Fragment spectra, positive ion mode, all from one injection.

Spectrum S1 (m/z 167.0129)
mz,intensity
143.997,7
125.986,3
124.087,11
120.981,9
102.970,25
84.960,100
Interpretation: Reads as calcium adduct ion (CaC5H7N2O2+). Elutes at 239 s.

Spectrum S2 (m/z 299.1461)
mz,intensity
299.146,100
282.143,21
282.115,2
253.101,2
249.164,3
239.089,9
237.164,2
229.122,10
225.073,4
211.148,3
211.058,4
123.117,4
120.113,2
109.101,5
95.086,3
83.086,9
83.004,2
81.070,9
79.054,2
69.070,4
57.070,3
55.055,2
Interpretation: Ion formula probably C19H23OS+. The call may need more than this one scan. Elutes at 249 s.
Annotated peaks: 55.055 C4H7+; 57.070 C4H9+; 69.070 C5H9+; 79.054 C6H7+; 81.070 C6H9+; 83.086 C6H11+; 95.086 C7H11+; 109.101 C8H13+ (loss of C11H10OS); 123.117 C9H15+ (loss of C10H8OS); 211.058 C14H11S+ (loss of C5H12O); 211.148 C16H19+ (loss of C3H4OS); 225.073 C15H13S+ (loss of C4H10O); 237.164 C18H21+ (loss of CH2OS); 239.089 C16H15S+ (loss of C3H8O); 249.164 C19H21+ (loss of H2OS); 282.143 C19H22S+•; 299.146 precursor

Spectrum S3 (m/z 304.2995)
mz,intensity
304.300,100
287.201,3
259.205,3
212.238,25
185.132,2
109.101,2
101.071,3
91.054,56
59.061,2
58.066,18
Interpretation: Likely Benzododecinium, CCCCCCCCCCCC[N+](C)(C)Cc1ccccc1 or a close isomer (C21H38N, [M]+). Class: Benzene and substituted derivatives. Elutes at 243 s.
Structure candidates for C21H38N [M]+, most likely first: Benzododecinium, CCCCCCCCCCCC[N+](C)(C)Cc1ccccc1, p=0.71; something else, p=0.29
Annotated peaks: 58.066 C3H8N+; 91.054 C7H7+; 212.238 C14H30N+ (loss of C7H8); 304.300 precursor

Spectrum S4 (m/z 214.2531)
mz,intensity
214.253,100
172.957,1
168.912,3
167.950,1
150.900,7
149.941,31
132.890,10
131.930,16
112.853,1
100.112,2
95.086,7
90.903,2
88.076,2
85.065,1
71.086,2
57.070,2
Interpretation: Ion formula probably C14H32N+. Elutes at 239 s.

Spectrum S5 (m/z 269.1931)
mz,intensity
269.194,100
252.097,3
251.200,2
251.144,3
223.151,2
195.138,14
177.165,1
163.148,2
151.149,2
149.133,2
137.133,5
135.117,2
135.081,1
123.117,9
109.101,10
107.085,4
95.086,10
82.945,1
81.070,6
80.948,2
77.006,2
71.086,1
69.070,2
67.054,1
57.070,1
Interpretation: Losses from the precursor: C2H6O to 223.151. Low-mass fragments fit 163.148 C12H19+, 151.149 C11H19+, 149.133 C11H17+, 137.133 C10H17+, 135.117 C10H15+, 123.117 C9H15+, 109.101 C8H13+, 107.085 C8H11+, 95.086 C7H11+, 81.070 C6H9+, 71.086 C5H11+, 69.070 C5H9+, 67.054 C5H7+, 57.070 C4H9+. Formula: undetermined. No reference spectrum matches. Elutes at 240 s.

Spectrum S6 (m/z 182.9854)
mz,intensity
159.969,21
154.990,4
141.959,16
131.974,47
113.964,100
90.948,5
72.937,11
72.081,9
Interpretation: Reads as inorganic or metal-containing ion. Elutes at 255 s.

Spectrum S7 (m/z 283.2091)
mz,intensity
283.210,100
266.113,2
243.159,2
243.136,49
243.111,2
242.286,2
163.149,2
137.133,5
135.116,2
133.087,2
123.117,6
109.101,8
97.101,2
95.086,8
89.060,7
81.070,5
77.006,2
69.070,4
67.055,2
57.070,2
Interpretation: Low-mass fragments fit 137.133 C10H17+, 123.117 C9H15+, 109.101 C8H13+, 95.086 C7H11+, 81.070 C6H9+, 69.070 C5H9+. Formula: undetermined. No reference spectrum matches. Elutes at 256 s.

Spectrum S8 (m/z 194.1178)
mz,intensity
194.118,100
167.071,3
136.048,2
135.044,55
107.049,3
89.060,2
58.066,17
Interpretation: Likely formula C11H16NO2 ([M]+, ion C11H16NO2+). Elutes at 246 s.
Structure candidates for C11H16NO2 [M]+, most likely first: (4-carboxyphenyl)methyl-trimethylazanium, C[N+](C)(C)Cc1ccc(C(=O)O)cc1, p=0.57; (3-carboxyphenyl)methyl-trimethylazanium, C[N+](C)(C)Cc1cccc(C(=O)O)c1, p=0.06; something else, p=0.37
Annotated peaks: 58.066 C3H8N+ (loss of C8H8O2); 107.049 C7H7O+ (loss of C4H9NO); 135.044 C8H7O2+ (loss of C3H9N); 194.118 precursor

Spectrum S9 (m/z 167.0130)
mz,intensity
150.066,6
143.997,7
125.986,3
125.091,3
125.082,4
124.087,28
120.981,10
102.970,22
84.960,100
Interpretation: Reads as calcium adduct ion (CaC5H7N2O2+). Elutes at 260 s.

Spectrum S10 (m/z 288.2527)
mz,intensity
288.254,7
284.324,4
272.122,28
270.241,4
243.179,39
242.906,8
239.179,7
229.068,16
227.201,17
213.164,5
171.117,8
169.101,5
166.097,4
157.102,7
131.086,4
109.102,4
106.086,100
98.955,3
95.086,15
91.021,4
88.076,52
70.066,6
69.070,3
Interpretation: [M+H]+ of C16H33NO3; a weak lead is Lauryl diethanolamide, CCCCCCCCCCCC(=O)N(CCO)CCO or something close to it. Class: Fatty Acyls. Elutes at 233 s.
Structure candidates for C16H33NO3 [M+H]+, most likely first: Lauryl diethanolamide, CCCCCCCCCCCC(=O)N(CCO)CCO, p=0.56; something else, p=0.44
Annotated peaks: 70.066 C4H8N+; 88.076 C4H10NO+; 95.086 C7H11+ (loss of C9H23NO3); 106.086 C4H12NO2+ (loss of C12H22O); 131.086 C10H11+ (loss of C6H23NO3); 227.201 C14H27O2+ (loss of C2H7NO); 288.254 precursor

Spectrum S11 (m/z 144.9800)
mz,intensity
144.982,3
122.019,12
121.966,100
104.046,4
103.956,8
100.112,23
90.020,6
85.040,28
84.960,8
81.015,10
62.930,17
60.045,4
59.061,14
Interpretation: Formula: undetermined. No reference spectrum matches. Elutes at 251 s.

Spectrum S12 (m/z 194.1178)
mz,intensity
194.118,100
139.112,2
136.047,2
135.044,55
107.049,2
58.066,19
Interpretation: Likely formula C11H16NO2 ([M]+, ion C11H16NO2+). Elutes at 257 s.
Structure candidates for C11H16NO2 [M]+, most likely first: (4-carboxyphenyl)methyl-trimethylazanium, C[N+](C)(C)Cc1ccc(C(=O)O)cc1, p=0.57; (3-carboxyphenyl)methyl-trimethylazanium, C[N+](C)(C)Cc1cccc(C(=O)O)c1, p=0.06; something else, p=0.37
Annotated peaks: 58.066 C3H8N+ (loss of C8H8O2); 107.049 C7H7O+ (loss of C4H9NO); 135.044 C8H7O2+ (loss of C3H9N); 194.118 precursor

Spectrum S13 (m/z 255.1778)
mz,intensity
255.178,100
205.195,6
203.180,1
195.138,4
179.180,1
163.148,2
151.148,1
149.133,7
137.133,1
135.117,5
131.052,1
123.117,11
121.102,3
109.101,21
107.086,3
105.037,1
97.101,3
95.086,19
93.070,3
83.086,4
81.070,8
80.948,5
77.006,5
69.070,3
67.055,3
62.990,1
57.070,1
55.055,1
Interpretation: Ion formula probably C15H27OS+. Elutes at 245 s.
Annotated peaks: 55.055 C4H7+; 57.070 C4H9+ (loss of C11H18OS); 62.990 CH3OS+ (loss of C14H24); 67.055 C5H7+ (loss of C10H20OS); 69.070 C5H9+ (loss of C10H18OS); 77.006 C2H5OS+ (loss of C13H22); 81.070 C6H9+ (loss of C9H18OS); 83.086 C6H11+ (loss of C9H16OS); 93.070 C7H9+ (loss of C8H18OS); 95.086 C7H11+ (loss of C8H16OS); 97.101 C7H13+ (loss of C8H14OS); 105.037 C4H9OS+ (loss of C11H18); 107.086 C8H11+ (loss of C7H16OS); 109.101 C8H13+ (loss of C7H14OS); 121.102 C9H13+ (loss of C6H14OS); 123.117 C9H15+ (loss of C6H12OS); 131.052 C6H11OS+ (loss of C9H16); 135.117 C10H15+ (loss of C5H12OS); 137.133 C10H17+ (loss of C5H10OS); 149.133 C11H17+ (loss of C4H10OS); 151.148 C11H19+ (loss of C4H8OS); 163.148 C12H19+ (loss of C3H8OS); 179.180 C13H23+ (loss of C2H4OS); 203.180 C15H23+ (loss of H4OS); 205.195 C15H25+ (loss of H2OS); 255.178 precursor

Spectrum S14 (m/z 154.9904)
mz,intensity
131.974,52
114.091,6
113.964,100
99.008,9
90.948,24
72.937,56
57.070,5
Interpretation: Reads as inorganic or metal-containing ion. Elutes at 253 s.

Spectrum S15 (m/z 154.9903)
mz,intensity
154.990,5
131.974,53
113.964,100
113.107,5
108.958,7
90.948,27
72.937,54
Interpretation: Reads as inorganic or metal-containing ion. Elutes at 240 s.

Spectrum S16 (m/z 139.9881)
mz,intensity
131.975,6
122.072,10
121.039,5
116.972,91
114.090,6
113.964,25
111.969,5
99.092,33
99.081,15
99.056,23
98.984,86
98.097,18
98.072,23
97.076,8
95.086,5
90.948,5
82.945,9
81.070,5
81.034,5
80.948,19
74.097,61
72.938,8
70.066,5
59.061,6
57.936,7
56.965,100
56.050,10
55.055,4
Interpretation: Reads as inorganic or metal-containing ion. Elutes at 257 s.

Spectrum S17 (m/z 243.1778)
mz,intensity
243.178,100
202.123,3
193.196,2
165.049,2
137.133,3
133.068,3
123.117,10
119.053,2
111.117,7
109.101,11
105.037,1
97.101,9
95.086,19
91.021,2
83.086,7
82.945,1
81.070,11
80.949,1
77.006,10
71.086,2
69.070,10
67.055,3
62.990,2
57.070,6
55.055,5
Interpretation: Likely formula C14H26OS ([M+H]+, ion C14H27OS+). This scan alone may not settle the call. Elutes at 244 s.
Annotated peaks: 55.055 C4H7+ (loss of C10H20OS); 57.070 C4H9+ (loss of C10H18OS); 62.990 CH3OS+ (loss of C13H24); 67.055 C5H7+ (loss of C9H20OS); 69.070 C5H9+ (loss of C9H18OS); 71.086 C5H11+ (loss of C9H16OS); 77.006 C2H5OS+ (loss of C12H22); 81.070 C6H9+ (loss of C8H18OS); 83.086 C6H11+ (loss of C8H16OS); 91.021 C3H7OS+ (loss of C11H20); 95.086 C7H11+ (loss of C7H16OS); 97.101 C7H13+ (loss of C7H14OS); 105.037 C4H9OS+ (loss of C10H18); 109.101 C8H13+ (loss of C6H14OS); 111.117 C8H15+ (loss of C6H12OS); 119.053 C5H11OS+ (loss of C9H16); 123.117 C9H15+ (loss of C5H12OS); 133.068 C6H13OS+ (loss of C8H14); 137.133 C10H17+ (loss of C4H10OS); 193.196 C14H25+ (loss of H2OS); 243.178 precursor

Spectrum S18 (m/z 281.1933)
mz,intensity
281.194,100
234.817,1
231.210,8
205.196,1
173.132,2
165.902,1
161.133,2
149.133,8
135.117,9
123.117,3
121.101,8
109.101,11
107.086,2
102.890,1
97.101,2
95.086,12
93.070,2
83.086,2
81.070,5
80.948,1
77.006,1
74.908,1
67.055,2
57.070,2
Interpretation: Low-mass fragments fit 161.133 C12H17+, 149.133 C11H17+, 135.117 C10H15+, 123.117 C9H15+, 121.101 C9H13+, 109.101 C8H13+, 107.086 C8H11+, 97.101 C7H13+, 95.086 C7H11+, 93.070 C7H9+, 83.086 C6H11+, 81.070 C6H9+, 67.055 C5H7+, 57.070 C4H9+. Tentative formulas, best first: C17H29OS+ (91% of fragment height). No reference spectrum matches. Elutes at 259 s.

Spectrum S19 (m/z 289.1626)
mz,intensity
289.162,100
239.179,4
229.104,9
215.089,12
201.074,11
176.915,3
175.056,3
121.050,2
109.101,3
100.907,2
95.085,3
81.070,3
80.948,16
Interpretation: Low-mass fragments fit 109.101 C8H13+, 95.085 C7H11+, 81.070 C6H9+. Formula: undetermined. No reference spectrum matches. Elutes at 258 s.

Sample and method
Source given for the study: environmental samples
MS platform: Q Exactive
Preparation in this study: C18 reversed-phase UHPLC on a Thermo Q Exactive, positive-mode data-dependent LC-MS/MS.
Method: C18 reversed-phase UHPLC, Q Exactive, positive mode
Project: EMP 500 Metabolomics
